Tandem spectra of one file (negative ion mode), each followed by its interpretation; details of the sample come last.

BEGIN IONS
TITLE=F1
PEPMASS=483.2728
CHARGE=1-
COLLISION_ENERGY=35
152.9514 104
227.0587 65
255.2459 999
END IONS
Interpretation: Ion formula probably C22H44O9P-. A better scan would help confirm this. Some main peaks are unassigned, so the spectrum may be mixed. RT = 4819 s

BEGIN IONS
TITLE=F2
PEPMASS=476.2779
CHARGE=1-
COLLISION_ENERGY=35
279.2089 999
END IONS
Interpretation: Tentatively the lipid LPE 18:2 (C23H44NO7P, [M-H]-). RT = 4795 s.
Fragment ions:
- 279.2089 C14H32O3P-

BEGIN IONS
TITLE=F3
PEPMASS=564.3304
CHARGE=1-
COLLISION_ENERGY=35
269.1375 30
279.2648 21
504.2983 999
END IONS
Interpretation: Ion formula probably C27H51NO9P-. A better scan would help confirm this. Some main peaks are unassigned, so the spectrum may be mixed. RT = 4818 s

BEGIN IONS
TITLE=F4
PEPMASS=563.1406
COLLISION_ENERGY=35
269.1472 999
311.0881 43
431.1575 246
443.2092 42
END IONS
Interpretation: Ion formula probably C26H27O14-. A better scan would help confirm this. Some main peaks are unassigned, so the spectrum may be mixed. The spectrum may be mixed. RT = 4835 s

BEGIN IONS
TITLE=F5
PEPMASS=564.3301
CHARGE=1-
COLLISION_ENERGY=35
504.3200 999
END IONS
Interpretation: Ion formula probably C27H51NO9P-. A better scan would help confirm this. RT = 4842 s

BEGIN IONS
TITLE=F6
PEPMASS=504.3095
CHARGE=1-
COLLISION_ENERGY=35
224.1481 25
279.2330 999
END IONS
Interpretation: Ion formula probably C25H47NO7P-. This ion alone may not settle the call. RT = 4910 s.
Fragment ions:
- 279.2330 C18H31O2-

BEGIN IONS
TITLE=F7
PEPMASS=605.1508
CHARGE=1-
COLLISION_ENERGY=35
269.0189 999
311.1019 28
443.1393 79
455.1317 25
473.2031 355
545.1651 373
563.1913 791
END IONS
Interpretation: Ion formula probably C28H29O15-. A better scan would help confirm this. Some main peaks are unassigned, so the spectrum may be mixed. RT = 4825 s

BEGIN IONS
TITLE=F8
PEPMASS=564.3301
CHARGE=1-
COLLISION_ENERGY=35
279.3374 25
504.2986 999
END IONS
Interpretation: Ion formula probably C27H51NO9P-. A better scan would help confirm this. Some main peaks are unassigned, so the spectrum may be mixed. RT = 4844 s

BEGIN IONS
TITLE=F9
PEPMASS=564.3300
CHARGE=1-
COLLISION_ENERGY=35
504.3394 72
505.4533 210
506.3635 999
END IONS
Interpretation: Ion formula probably C27H51NO9P-. A better scan would help confirm this. Some main peaks are unassigned, so the spectrum may be mixed. RT = 4913 s

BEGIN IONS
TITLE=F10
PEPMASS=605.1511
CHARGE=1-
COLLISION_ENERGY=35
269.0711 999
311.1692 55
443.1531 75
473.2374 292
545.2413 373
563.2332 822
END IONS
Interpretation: Ion formula probably C28H29O15-. A better scan would help confirm this. Some main peaks are unassigned, so the spectrum may be mixed. RT = 4880 s

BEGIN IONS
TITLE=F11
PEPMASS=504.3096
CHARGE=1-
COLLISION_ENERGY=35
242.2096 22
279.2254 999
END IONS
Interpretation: Ion formula probably C25H47NO7P-. This ion alone may not settle the call. RT = 4848 s

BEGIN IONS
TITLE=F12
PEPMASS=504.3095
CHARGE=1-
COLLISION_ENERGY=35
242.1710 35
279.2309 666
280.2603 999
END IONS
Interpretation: Ion formula probably C25H47NO7P-. A better scan would help confirm this. RT = 4834 s

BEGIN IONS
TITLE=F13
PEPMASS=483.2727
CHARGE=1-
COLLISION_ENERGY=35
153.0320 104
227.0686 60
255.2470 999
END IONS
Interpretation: The ion is C22H44O9P-. A better scan would help confirm this. Some main peaks are unassigned, so the spectrum may be mixed. RT = 4842 s

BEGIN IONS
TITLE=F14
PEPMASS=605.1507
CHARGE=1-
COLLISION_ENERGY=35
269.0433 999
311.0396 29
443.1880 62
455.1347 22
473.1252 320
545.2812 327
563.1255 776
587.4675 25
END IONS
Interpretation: Ion formula probably C28H29O15-. RT = 4903 s

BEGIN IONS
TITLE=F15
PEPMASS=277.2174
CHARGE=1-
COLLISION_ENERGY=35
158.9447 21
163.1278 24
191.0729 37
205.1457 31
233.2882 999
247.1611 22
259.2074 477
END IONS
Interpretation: The ion is C18H29O2-. Some main peaks are unassigned, so the spectrum may be mixed. RT = 4865 s

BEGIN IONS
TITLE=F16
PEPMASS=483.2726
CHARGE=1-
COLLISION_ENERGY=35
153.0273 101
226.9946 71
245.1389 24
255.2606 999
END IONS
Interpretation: Ion formula probably C22H44O9P-. A better scan would help confirm this. Some main peaks are unassigned, so the spectrum may be mixed. RT = 4793 s

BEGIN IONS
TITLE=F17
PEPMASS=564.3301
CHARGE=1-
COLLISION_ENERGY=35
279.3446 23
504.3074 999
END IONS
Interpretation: Ion formula probably C27H51NO9P-. A better scan would help confirm this. RT = 4839 s.
Fragment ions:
- 504.3074 C25H47NO7P- (loss of C2H4O2)

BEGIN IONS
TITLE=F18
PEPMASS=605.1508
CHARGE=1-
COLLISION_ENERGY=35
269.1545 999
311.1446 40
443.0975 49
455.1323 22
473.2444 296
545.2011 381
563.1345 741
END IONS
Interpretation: Ion formula probably C28H29O15-. A better scan would help confirm this. Some main peaks are unassigned, so the spectrum may be mixed. RT = 4850 s

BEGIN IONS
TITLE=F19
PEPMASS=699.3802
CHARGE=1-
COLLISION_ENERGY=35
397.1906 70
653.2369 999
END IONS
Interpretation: Ion formula probably C32H59O16-. This ion alone may not settle the call. Some main peaks are unassigned, so the spectrum may be mixed. RT = 4876 s

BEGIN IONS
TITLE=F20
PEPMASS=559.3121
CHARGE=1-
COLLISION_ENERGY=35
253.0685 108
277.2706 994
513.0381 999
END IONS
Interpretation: Ion formula probably C28H47O11-. A better scan would help confirm this. Some main peaks are unassigned, so the spectrum may be mixed. RT = 4882 s

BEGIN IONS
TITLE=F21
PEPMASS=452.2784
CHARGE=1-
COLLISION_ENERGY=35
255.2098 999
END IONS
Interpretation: Ion formula probably C21H43NO7P-. A better scan would help confirm this. RT = 4911 s

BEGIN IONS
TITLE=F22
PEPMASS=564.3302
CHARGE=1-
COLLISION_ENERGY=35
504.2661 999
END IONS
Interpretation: Ion formula probably C27H51NO9P-. A better scan would help confirm this. Some main peaks are unassigned, so the spectrum may be mixed. RT = 4905 s

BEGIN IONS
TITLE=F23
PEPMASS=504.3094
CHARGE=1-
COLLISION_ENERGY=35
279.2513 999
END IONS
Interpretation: Ion formula probably C25H47NO7P-. A better scan would help confirm this. RT = 4827 s

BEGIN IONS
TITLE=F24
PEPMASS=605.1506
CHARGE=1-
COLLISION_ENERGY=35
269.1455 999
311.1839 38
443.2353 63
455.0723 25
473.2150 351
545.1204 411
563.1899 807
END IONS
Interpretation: The ion is C28H29O15-. A better scan would help confirm this. Some main peaks are unassigned, so the spectrum may be mixed. RT = 4793 s

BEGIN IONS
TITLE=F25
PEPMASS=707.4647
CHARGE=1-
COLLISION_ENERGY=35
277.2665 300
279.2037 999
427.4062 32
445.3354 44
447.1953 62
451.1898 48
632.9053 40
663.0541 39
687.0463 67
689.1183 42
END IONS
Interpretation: Ion formula probably C40H68O8P-. A better scan would help confirm this. Some main peaks are unassigned, so the spectrum may be mixed. RT = 4886 s

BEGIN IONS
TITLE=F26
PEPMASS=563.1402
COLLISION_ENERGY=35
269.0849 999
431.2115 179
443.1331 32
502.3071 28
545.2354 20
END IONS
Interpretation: Ion formula probably C26H27O14-. A better scan would help confirm this. Some main peaks are unassigned, so the spectrum may be mixed. RT = 4808 s

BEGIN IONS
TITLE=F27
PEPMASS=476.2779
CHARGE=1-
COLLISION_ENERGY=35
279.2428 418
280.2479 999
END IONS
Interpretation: Ion formula probably C23H43NO7P-. A better scan would help confirm this. RT = 4796 s

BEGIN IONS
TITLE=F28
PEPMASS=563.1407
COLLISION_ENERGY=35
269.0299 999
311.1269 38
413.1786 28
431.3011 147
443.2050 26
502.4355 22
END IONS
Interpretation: Ion formula probably C26H27O14-. RT = 4891 s.
Fragment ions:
- 269.0299 C11H9O8-

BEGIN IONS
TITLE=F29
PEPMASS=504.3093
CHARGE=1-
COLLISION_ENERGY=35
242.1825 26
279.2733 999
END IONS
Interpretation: Ion formula probably C25H47NO7P-. A better scan would help confirm this. RT = 4822 s

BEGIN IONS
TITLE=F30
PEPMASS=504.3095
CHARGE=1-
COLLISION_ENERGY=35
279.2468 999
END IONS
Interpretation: Ion formula probably C25H47NO7P-. RT = 4824 s

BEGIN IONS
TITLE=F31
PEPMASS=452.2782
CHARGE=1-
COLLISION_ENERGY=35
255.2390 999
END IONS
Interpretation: Ion formula probably C21H43NO7P-. A better scan would help confirm this. RT = 4909 s

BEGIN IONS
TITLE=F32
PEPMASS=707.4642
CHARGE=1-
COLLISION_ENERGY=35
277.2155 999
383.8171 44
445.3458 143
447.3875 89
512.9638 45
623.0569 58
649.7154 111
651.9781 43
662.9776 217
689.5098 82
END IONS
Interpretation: Ion formula probably C40H68O8P-. RT = 4800 s

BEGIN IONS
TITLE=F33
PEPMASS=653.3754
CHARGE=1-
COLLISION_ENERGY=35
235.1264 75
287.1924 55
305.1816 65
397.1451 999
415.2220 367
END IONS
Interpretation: Ion formula probably C31H57O14-. A better scan would help confirm this. Some main peaks are unassigned, so the spectrum may be mixed. RT = 4879 s

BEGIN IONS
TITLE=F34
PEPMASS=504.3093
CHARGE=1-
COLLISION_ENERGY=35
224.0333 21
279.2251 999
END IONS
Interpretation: Ion formula probably C25H47NO7P-. This ion alone may not settle the call. RT = 4905 s

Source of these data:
Listed for the study as a whole: Petroselinum crispum, blank sample
Acquired on: LTQ-FT (Thermo Fisher Scientific)
Sample metadata: treatment: greenhouse grown; organism: Petroselinum crispum; cultivar: Paramount; tissue: shoot
Title: LC-MS analysis of parsley
Repository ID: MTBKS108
